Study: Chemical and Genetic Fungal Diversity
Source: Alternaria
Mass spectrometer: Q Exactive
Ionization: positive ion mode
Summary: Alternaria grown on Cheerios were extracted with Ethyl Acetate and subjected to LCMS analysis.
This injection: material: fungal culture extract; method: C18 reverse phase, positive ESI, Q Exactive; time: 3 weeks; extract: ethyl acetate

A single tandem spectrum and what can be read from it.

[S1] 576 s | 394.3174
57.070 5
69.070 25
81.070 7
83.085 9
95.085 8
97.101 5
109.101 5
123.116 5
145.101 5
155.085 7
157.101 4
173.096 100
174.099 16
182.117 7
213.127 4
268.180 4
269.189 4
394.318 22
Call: Ion formula C28H41O+; adduct and structure open. What was isolated is the M+1 isotope of that ion.
